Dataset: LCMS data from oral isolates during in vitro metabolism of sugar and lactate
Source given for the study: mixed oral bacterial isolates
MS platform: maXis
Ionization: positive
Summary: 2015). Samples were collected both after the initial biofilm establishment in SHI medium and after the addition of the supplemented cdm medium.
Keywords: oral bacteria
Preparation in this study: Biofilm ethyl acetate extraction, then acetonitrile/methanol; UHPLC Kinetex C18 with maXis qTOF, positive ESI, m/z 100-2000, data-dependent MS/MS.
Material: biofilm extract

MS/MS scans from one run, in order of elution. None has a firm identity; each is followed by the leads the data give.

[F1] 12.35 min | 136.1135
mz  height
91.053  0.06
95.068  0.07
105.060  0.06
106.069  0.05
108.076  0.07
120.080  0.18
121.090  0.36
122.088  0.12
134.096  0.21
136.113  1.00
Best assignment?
Composition C9H14N+; not identified further.

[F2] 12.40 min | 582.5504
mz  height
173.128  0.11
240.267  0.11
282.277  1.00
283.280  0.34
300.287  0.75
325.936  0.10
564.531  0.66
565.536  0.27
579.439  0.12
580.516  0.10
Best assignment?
Likely formula C36H71NO4 ([M+H]+, ion C36H72NO4+).
Peak assignments: m/z 240.267 C16H34N+; m/z 282.277 C18H36NO+; m/z 300.287 C18H38NO2+; m/z 564.531 C36H70NO3+ (H2O lost)

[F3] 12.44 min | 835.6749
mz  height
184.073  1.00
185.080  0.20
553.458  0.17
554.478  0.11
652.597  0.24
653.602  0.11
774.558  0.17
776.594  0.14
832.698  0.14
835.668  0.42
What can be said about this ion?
Best ion formula, uncertain: C49H92N2O6P+. Likely class: Sphingolipids.
Peak assignments: m/z 184.073 C5H15NO4P+; m/z 776.594 C46H83NO6P+ (C3H9N lost); m/z 835.668 precursor

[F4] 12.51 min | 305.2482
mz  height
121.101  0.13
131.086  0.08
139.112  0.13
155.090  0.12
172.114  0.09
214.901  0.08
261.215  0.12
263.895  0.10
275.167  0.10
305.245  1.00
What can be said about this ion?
Composition C18H34NaO2+; not identified further. Another ion of the same compound would help confirm this.

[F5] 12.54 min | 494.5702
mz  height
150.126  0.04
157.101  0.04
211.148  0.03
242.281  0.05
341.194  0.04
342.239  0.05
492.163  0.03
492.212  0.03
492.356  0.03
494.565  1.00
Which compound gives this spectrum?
Best ion formula, uncertain: C34H72N+. A better scan would help confirm this.

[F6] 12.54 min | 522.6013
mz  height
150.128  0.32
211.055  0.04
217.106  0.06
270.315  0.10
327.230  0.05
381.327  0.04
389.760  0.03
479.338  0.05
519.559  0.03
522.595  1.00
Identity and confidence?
Best ion formula, uncertain: C36H76N+. A better scan would help confirm this.

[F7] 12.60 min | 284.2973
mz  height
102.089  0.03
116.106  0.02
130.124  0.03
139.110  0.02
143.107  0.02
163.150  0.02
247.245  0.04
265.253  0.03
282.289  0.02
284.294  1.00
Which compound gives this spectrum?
Composition C18H38NO+; not identified further. A better scan would help confirm this.

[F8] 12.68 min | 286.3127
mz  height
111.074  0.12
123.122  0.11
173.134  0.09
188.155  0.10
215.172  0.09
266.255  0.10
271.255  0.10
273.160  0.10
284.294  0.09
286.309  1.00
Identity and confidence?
Best ion formula, uncertain: C18H40NO+. A better scan would help confirm this.

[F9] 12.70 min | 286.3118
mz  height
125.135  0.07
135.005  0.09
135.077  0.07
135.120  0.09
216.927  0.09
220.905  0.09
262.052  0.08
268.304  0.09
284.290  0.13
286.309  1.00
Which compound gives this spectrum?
Best ion formula, uncertain: C18H40NO+. A better scan would help confirm this.

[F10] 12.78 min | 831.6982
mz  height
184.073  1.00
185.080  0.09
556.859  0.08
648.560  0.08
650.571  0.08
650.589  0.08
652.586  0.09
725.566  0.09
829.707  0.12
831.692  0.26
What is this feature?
Tentatively the lipid SM 42:0;O4 (C47H97N2O8P, [M+H-H2O]+).
Peak assignments: m/z 185.080 C9H13O4+; m/z 831.692 precursor

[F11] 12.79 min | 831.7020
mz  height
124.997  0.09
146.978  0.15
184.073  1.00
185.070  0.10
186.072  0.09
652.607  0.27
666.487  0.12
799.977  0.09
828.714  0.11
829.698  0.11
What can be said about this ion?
Best ion formula, uncertain: C47H96N2O7P+. A better scan would help confirm this.
Peak assignments: m/z 124.997 C4HN2O3+

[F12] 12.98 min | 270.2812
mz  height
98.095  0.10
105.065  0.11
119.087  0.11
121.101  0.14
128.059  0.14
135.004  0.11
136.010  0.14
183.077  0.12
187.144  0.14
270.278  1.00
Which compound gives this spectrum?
Best ion formula, uncertain: C17H36NO+. A better scan would help confirm this.

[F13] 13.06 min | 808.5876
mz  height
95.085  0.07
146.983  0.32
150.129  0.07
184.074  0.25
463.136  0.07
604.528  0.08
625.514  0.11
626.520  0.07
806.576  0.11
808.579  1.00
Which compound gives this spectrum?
Likely the lipid PC 38:5 (C46H82NO8P, [M+H]+).
Peak assignments: m/z 95.085 C7H11+; m/z 146.983 C4H4O4P+; m/z 150.129 C10H16N+; m/z 604.528 C38H70NO4+; m/z 808.579 precursor

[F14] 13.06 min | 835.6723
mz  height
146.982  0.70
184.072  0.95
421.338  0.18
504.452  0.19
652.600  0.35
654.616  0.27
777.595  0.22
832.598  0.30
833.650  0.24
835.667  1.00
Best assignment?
Best ion formula, uncertain: C49H92N2O6P+. Likely class: Sphingolipids.
Peak assignments: m/z 146.982 C4H4O4P+; m/z 184.072 C5H15NO4P+; m/z 504.452 C29H63NO3P+; m/z 777.595 C45H82N2O6P+ (C4H10 lost); m/z 835.667 precursor

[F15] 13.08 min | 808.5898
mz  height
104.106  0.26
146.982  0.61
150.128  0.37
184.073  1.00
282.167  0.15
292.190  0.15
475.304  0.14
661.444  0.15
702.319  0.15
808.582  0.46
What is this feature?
Best ion formula, uncertain: C46H83NO8P+. Likely class: Glycerophospholipids.
Peak assignments: m/z 104.106 C5H14NO+; m/z 146.982 C4H4O4P+; m/z 150.128 C10H16N+; m/z 292.190 C17H26NO3+; m/z 808.582 precursor

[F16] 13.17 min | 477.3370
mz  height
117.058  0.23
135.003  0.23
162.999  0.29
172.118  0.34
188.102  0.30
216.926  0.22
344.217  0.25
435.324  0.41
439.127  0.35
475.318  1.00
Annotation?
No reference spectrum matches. Formula: undetermined. Losses from the precursor: C2H2O to 435.324.

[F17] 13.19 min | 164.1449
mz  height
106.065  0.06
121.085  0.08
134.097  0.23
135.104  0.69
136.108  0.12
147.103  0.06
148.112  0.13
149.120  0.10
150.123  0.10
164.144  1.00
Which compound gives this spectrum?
Likely formula C11H17N ([M+H]+, ion C11H18N+). A better scan would help confirm this.
Peak assignments: m/z 106.065 C7H8N+ (C4H10 lost); m/z 134.097 C9H12N+ (C2H6 lost); m/z 148.112 C10H14N+ (CH4 lost); m/z 164.144 precursor

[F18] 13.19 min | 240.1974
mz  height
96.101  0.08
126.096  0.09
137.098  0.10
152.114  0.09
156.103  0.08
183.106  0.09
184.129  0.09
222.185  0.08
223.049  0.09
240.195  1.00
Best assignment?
Best ion formula, uncertain: C14H26NO2+. A better scan would help confirm this.

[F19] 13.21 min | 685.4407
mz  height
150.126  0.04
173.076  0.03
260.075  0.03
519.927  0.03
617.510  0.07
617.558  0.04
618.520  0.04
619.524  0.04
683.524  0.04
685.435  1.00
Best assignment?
Best ion formula, uncertain: C42H63NaO4P+. Another ion of the same compound would help confirm this.

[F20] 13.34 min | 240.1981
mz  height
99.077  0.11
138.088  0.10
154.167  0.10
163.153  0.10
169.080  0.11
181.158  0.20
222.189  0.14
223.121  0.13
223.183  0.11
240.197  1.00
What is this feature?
Best ion formula, uncertain: C14H26NO2+. A better scan would help confirm this.

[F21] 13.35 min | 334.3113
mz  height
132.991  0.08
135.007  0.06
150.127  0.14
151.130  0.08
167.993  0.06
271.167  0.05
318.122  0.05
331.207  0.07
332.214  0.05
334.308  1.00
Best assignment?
Best ion formula, uncertain: C20H41NNaO+. Another ion of the same compound would help confirm this.

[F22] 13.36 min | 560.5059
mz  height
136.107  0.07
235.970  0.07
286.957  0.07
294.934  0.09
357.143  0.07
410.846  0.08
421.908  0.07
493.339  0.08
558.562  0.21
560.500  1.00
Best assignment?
Best ion formula, uncertain: C34H67NNaO3+. Another ion of the same compound would help confirm this.

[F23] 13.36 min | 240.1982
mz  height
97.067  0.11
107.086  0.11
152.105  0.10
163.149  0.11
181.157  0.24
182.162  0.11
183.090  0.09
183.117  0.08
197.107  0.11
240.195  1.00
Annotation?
Best ion formula, uncertain: C14H26NO2+. A better scan would help confirm this.

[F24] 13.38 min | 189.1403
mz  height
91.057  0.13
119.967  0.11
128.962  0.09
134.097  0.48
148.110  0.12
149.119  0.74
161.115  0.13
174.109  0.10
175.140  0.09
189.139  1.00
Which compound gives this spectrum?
Composition C12H17N2+; not identified further. A better scan would help confirm this.
Peak assignments: m/z 134.097 C9H12N+ (C3H5N lost); m/z 148.110 C10H14N+ (C2H3N lost); m/z 189.139 precursor

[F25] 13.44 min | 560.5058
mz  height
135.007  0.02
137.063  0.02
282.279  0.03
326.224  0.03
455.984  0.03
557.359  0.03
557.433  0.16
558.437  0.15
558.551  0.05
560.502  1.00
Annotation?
Composition C34H67NNaO3+; not identified further. Another ion of the same compound would help confirm this.

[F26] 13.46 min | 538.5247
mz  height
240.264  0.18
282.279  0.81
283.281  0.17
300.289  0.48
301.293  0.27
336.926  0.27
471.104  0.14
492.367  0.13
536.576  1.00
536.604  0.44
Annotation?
Composition C34H68NO3+; not identified further. A better scan would help confirm this. Much of the strong signal is not assigned to this ion.

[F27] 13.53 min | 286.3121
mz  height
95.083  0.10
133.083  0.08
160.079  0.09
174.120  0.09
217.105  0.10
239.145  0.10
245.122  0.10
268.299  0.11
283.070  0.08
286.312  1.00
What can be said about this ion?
Best ion formula, uncertain: C18H40NO+.

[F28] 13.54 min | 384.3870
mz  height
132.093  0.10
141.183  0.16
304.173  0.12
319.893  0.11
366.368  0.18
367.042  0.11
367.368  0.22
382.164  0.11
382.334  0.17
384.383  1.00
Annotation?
Best ion formula, uncertain: C24H50NO2+. A better scan would help confirm this.

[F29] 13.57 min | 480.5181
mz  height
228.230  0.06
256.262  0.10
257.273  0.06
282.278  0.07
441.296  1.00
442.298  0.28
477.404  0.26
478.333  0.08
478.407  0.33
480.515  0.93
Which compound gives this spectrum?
Best ion formula, uncertain: C32H66NO+. A better scan would help confirm this. Much of the strong signal is not assigned to this ion.

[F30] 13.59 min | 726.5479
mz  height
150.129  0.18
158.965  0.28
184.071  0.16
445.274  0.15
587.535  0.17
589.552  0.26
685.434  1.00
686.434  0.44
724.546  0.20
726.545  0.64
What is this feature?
Best ion formula, uncertain: C39H78NNaO7P+. Another ion of the same compound would help confirm this.
